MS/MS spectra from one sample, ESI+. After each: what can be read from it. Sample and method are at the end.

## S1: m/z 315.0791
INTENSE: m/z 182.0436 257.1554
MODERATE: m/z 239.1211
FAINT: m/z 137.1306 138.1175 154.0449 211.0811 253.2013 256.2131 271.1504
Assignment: Tentative composition C10H16N2NaO8+. This scan alone may not settle the call. Much of the strong signal is not assigned to this ion. RT 2.3 min.

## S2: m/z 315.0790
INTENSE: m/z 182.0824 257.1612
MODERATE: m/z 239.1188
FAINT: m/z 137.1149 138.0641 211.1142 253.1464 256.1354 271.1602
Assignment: Composition C10H16N2NaO8+; not identified further. This scan alone may not settle the call. Much of the strong signal is not assigned to this ion. RT 2.3 min.

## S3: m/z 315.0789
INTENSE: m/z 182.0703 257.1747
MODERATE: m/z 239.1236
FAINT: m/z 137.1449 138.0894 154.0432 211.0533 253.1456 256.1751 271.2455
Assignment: Tentative composition C10H16N2NaO8+. This scan alone may not settle the call. Much of the strong signal is not assigned to this ion. RT 2.2 min.

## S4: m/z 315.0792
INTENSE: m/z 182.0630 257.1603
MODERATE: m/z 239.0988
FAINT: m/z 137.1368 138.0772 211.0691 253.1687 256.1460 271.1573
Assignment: Tentative composition C10H16N2NaO8+. This scan alone may not settle the call. Much of the strong signal is not assigned to this ion. RT 2.3 min.

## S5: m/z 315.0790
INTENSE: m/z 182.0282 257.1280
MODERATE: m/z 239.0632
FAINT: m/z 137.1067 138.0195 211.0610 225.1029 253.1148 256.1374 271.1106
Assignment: Composition C10H16N2NaO8+; not identified further. This scan alone may not settle the call. Much of the strong signal is not assigned to this ion. RT 2.4 min.

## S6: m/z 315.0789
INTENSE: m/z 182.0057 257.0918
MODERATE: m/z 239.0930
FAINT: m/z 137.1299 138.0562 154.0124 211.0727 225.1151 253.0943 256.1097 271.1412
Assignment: Tentative composition C10H16N2NaO8+. This scan alone may not settle the call. Much of the strong signal is not assigned to this ion. RT 2.4 min.

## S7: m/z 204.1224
INTENSE: m/z 85.0664 [C5H9O+ (loss of C4H9NO3)] 145.0422
MODERATE: m/z 60.0784
FAINT: m/z 144.1412
Assignment: Composition C9H18NO4+; not identified further. This scan alone may not settle the call. Estimated probability 0.94. RT 2.3 min.

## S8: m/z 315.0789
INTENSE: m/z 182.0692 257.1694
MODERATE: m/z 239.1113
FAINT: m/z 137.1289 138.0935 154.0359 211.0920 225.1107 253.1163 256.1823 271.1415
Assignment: Tentative composition C10H16N2NaO8+. This scan alone may not settle the call. Much of the strong signal is not assigned to this ion. RT 2.2 min.

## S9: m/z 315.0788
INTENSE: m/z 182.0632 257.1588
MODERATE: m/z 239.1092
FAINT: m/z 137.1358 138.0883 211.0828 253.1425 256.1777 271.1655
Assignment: Tentative composition C10H16N2NaO8+. This scan alone may not settle the call. Much of the strong signal is not assigned to this ion. RT 2.2 min.

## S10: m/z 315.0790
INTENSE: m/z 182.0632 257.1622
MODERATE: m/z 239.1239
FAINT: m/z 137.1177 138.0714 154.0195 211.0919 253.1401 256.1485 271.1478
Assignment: Tentative composition C10H16N2NaO8+. This scan alone may not settle the call. Much of the strong signal is not assigned to this ion. RT 2.3 min.

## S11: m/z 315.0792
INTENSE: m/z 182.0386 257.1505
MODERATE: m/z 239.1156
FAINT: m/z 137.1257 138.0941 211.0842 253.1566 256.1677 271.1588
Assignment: Tentative composition C10H16N2NaO8+. This scan alone may not settle the call. Much of the strong signal is not assigned to this ion. RT 2.2 min.

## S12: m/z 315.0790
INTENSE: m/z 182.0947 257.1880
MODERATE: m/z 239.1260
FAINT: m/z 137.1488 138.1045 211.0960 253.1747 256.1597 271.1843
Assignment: Tentative composition C10H16N2NaO8+. This scan alone may not settle the call. Much of the strong signal is not assigned to this ion. RT 2.4 min.

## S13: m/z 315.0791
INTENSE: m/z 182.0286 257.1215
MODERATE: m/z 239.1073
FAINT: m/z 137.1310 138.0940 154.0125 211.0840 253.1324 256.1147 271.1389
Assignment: Composition C10H16N2NaO8+; not identified further. This scan alone may not settle the call. Much of the strong signal is not assigned to this ion. RT 2.3 min.

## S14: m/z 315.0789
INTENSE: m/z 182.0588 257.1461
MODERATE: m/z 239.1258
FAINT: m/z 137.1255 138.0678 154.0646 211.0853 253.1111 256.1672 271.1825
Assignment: Tentative composition C10H16N2NaO8+. This scan alone may not settle the call. Much of the strong signal is not assigned to this ion. RT 2.3 min.

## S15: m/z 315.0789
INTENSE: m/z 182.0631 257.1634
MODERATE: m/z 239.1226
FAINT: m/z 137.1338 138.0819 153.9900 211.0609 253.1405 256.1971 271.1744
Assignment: Composition C10H16N2NaO8+; not identified further. This scan alone may not settle the call. Much of the strong signal is not assigned to this ion. RT 2.4 min.

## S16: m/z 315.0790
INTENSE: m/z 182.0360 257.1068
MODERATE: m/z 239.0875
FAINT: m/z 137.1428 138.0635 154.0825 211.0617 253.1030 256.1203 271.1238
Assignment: Tentative composition C10H16N2NaO8+. This scan alone may not settle the call. Much of the strong signal is not assigned to this ion. RT 2.3 min.

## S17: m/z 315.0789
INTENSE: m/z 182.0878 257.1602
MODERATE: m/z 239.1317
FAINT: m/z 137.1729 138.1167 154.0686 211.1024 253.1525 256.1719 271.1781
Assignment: Tentative composition C10H16N2NaO8+. This scan alone may not settle the call. Much of the strong signal is not assigned to this ion. RT 2.2 min.

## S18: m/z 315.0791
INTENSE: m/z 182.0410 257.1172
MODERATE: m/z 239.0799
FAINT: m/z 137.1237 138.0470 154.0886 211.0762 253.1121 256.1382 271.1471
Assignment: Tentative composition C10H16N2NaO8+. This scan alone may not settle the call. Much of the strong signal is not assigned to this ion. RT 2.2 min.

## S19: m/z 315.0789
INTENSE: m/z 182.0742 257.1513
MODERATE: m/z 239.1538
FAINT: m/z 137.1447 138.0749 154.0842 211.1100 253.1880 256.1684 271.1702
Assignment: Tentative composition C10H16N2NaO8+. This scan alone may not settle the call. Much of the strong signal is not assigned to this ion. RT 2.4 min.

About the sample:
Sample origin: Homo sapiens
MS platform: LTQ Orbitrap Velos (Thermo Scientific)
Run details: material: maternal plasma
Dataset: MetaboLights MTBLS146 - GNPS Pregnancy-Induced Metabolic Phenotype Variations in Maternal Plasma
